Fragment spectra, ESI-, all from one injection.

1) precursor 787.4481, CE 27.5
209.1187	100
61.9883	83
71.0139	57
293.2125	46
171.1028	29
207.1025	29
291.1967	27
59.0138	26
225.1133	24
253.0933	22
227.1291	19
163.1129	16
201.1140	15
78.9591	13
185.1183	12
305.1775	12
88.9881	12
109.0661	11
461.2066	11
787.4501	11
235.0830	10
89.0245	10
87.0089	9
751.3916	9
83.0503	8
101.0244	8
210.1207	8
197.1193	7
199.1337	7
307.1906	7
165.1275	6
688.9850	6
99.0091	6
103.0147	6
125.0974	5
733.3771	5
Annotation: Fragments with one fitting formula: 171.1028 C9H15O3-, 163.1129 C11H15O-, 125.0974 C8H13O-, 109.0661 C7H9O-, 101.0244 C4H5O3-, 99.0091 C4H3O3-, 89.0245 C3H5O3-, 87.0089 C3H3O3-, 83.0503 C5H7O-, 71.0139 C3H3O2-, 59.0138 C2H3O2-.

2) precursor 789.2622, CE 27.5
537.1983	100	C26H33O12-
147.0454	32	C9H7O2-
165.0558	28	C9H9O3-
59.0138	22	C2H3O2-
169.0144	18	C7H5O5-
207.0664	17	C11H11O4-
125.0247	13	C6H5O3-
123.0090	10
151.0039	8
124.0169	5
211.0249	5	C9H7O6-
538.2006	5
271.0469	4	C11H11O8-
168.0069	4
107.0141	3
Annotation: Tentative composition C38H45O18-. Confidence 0.58.

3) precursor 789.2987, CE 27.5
59.0139	100	C2H3O2-
73.0296	76	C3H5O2-
101.0246	52	C4H5O3-
150.0325	45	C8H6O3-•
165.0559	36	C9H9O3-
371.1504	31	C21H23O6-
71.0139	30	C3H3O2-
195.0665	26	C10H11O4-
113.0247	20	C5H5O3-
83.0140	17	C4H3O2-
341.1032	16	C19H17O6-
149.0247	14	C8H5O3-
519.2029	13	C30H31O8-
161.0457	13	C6H9O5-
89.0246	9	C3H5O3-
122.0375	8
356.1267	8
85.0295	6	C4H5O2-
149.0451	5	C5H9O5-
143.0353	5	C6H7O4-
131.0352	4	C5H7O4-
119.0350	4	C4H7O4-
61.9882	4
125.0245	4	C6H5O3-
121.0298	4
Annotation: Tentative composition C39H49O17-. Confidence 0.65.

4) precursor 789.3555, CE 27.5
223.1340	100	C13H19O3-
209.1185	94	C12H17O3-
713.3393	75	C35H53O15- (C2H4O3 lost)
789.3555	47	C37H57O18- (precursor)
97.0295	18	C5H5O2-
745.3662	17	C36H57O16- (CO2 lost)
714.3450	13
59.0138	12	C2H3O2-
83.0504	11	C5H7O-
101.0244	8	C4H5O3-
163.1129	8	C11H15O-
71.0138	7	C3H3O2-
227.1292	7	C12H19O4-
253.0935	7	C9H17O8-
81.0347	6	C5H5O-
267.1239	6	C14H19O5-
89.0245	5	C3H5O3-
205.1236	4	C13H17O2-
210.1218	4
165.1286	4	C11H17O-
97.0661	4
113.0243	4
224.1378	4
95.0505	4
179.1443	4
249.1126	3
Annotation: Tentative composition C37H57O18-. Confidence 0.54.

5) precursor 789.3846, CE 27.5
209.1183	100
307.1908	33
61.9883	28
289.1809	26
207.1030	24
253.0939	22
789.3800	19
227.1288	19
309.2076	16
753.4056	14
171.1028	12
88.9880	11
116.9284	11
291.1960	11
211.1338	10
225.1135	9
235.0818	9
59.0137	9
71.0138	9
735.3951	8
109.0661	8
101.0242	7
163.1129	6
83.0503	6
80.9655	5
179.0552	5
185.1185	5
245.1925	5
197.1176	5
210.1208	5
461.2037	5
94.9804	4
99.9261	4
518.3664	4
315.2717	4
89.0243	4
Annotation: Fragments with one fitting formula: 171.1028 C9H15O3-, 163.1129 C11H15O-, 109.0661 C7H9O-, 101.0242 C4H5O3-, 83.0503 C5H7O-, 71.0138 C3H3O2-, 59.0137 C2H3O2-.

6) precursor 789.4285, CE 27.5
209.1184	100	C12H17O3-
327.2179	93	C18H31O5-
171.1028	71	C9H15O3-
71.0139	48	C3H3O2-
225.1134	46	C12H17O4-
253.0930	33	C9H17O8-
207.1029	24	C12H15O3-
201.1136	23	C10H17O4-
59.0138	18	C2H3O2-
211.1340	17	C12H19O3-
229.1448	14	C12H21O4-
235.0823	13	C9H15O7-
163.1131	13	C11H15O-
116.9287	12
96.9601	12
227.1291	10	C12H19O4-
309.2074	10	C18H29O4-
101.0245	9	C4H5O3-
461.2012	8
109.0660	8	C7H9O-
85.0295	7	C4H5O2-
83.0502	7	C5H7O-
89.0244	7	C3H5O3-
61.9883	6
113.0247	6	C5H5O3-
291.1976	5	C18H27O3-
73.0296	5	C3H5O2-
95.0503	5	C6H7O-
161.0460	5	C6H9O5-
165.1285	5	C11H17O-
771.4164	5	C39H63O15- (H2O lost)
789.4289	5	C39H65O16- (precursor)
197.1184	4	C11H17O3-
185.1185	4	C10H17O3-
125.0246	4
97.0658	4
Annotation: Likely formula C39H66O16 ([M-H]-, ion C39H65O16-). Confidence 0.81.

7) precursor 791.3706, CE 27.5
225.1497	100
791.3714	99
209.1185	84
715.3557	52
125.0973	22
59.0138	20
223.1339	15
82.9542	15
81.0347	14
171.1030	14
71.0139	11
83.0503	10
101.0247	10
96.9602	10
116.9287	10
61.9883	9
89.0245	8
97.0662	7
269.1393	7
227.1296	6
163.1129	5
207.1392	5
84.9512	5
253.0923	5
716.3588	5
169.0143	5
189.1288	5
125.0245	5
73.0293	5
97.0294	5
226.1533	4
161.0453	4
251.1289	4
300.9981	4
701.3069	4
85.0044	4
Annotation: Fragments with one fitting formula: 171.1030 C9H15O3-, 163.1129 C11H15O-, 125.0973 C8H13O-, 101.0247 C4H5O3-, 97.0662 C6H9O-, 89.0245 C3H5O3-, 83.0503 C5H7O-, 81.0347 C5H5O-, 71.0139 C3H3O2-, 59.0138 C2H3O2-.

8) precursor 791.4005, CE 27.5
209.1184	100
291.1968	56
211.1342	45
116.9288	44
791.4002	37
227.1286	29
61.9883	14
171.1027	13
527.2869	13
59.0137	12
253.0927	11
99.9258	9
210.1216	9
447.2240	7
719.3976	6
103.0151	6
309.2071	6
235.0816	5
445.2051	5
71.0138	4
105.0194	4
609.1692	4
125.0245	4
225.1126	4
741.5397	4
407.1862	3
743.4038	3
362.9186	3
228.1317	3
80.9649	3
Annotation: Fragments with one fitting formula: 171.1027 C9H15O3-, 59.0137 C2H3O2-.

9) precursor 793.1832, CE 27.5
133.0145	100	C4H5O5-
497.1325	37	C22H25O13-
115.0038	33	C4H3O4-
135.0454	25	C8H7O2-
169.0144	22	C7H5O5-
179.0351	21	C9H7O4-
125.0245	14	C6H5O3-
71.0139	12	C3H3O2-
313.0568	7	C13H13O9-
295.0470	4
Annotation: Tentative composition C35H37O21-. Confidence 0.82.

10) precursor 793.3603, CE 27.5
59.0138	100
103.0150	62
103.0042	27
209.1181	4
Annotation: Fragments with one fitting formula: 103.0042 C3H3O4-, 59.0138 C2H3O2-.

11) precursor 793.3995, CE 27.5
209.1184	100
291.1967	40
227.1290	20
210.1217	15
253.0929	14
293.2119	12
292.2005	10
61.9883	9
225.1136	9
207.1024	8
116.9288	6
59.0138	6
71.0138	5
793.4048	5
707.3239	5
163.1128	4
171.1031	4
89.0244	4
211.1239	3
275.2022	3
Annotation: Fragments with one fitting formula: 71.0138 C3H3O2-, 59.0138 C2H3O2-.

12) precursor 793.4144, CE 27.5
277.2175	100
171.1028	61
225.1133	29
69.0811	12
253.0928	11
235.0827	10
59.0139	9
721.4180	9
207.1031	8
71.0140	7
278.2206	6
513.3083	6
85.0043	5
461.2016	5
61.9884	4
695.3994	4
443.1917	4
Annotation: Fragments with one fitting formula: 171.1028 C9H15O3-, 71.0140 C3H3O2-, 59.0139 C2H3O2-.

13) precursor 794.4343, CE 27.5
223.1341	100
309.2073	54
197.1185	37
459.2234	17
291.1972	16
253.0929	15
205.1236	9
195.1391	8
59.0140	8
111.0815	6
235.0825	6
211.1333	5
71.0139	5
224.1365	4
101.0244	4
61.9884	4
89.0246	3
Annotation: Fragments with one fitting formula: 111.0815 C7H11O-, 59.0140 C2H3O2-.

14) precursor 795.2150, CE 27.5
795.2144	100	C39H39O18- (precursor)
169.0144	98	C7H5O5-
125.0246	77	C6H5O3-
493.1507	72	C27H25O9-
643.2031	65	C32H35O14-
301.0565	62	C12H13O9-
123.0090	54
478.1271	37	C26H22O9-•
124.0168	27	C6H4O3-•
211.0248	20	C9H7O6-
168.0064	14	C7H4O5-•
59.0139	14	C2H3O2-
166.9987	12
151.0039	11
107.0140	10
241.0354	10	C10H9O7-
327.1226	10
139.0038	10
95.0141	9	C5H3O2-
183.0301	9	C8H7O5-
88.9881	9	C2HO4-
140.0118	8
141.0192	7	C6H5O4-
644.2089	7
494.1532	6
311.0924	6	C18H15O5-
326.1152	6
71.0137	5	C3H3O2-
139.0400	5	C7H7O3-
301.0002	5
463.1052	4	C25H19O9-
61.9881	4
67.0188	4
79.0189	4
193.0141	4
170.0177	4
Annotation: Tentative composition C39H39O18-. Confidence 0.60.

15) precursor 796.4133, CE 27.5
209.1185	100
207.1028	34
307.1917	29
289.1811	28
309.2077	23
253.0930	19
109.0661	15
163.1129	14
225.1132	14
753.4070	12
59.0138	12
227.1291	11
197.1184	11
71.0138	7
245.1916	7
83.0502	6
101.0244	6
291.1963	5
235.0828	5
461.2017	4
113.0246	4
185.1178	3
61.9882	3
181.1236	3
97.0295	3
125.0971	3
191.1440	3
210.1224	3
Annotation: Precursor loses HNCO to 753.4070. Fragments with one fitting formula: 163.1129 C11H15O-, 109.0661 C7H9O-, 101.0244 C4H5O3-, 83.0502 C5H7O-, 71.0138 C3H3O2-, 59.0138 C2H3O2-.

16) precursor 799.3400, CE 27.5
351.1090	100	C17H19O8-
300.9993	94
87.0088	58	C3H3O3-
739.4258	55
59.0139	35	C2H3O2-
254.0429	29	C11H10O7-•
130.9987	26	C4H3O5-
71.0139	26	C3H3O2-
101.0247	19	C4H5O3-
275.0200	18	C13H7O7-
122.0377	17	C7H6O2-•
125.0245	17	C6H5O3-
169.0149	14	C7H5O5-
73.0295	13	C3H5O2-
85.0296	12	C4H5O2-
88.9882	12	C2HO4-
113.0243	11	C5H5O3-
191.1077	11	C12H15O2-
593.3682	11
89.0244	11	C3H5O3-
107.0502	10	C7H7O-
121.0300	10	C7H5O2-
209.1189	10	C12H17O3-
302.0021	10
147.0456	9	C9H7O2-
229.0143	9
163.0400	8	C9H7O3-
134.0376	7
123.0090	7
257.0094	6
161.0460	6	C6H9O5-
799.3375	6	C38H55O18- (precursor)
352.1107	6
61.9884	5
99.0090	5	C4H3O3-
124.0169	5
Annotation: Tentative composition C38H55O18-. Confidence 0.82.

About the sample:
Species named by the depositors: Stachyurus yunnanensis
MS platform: Q Exactive
Dataset: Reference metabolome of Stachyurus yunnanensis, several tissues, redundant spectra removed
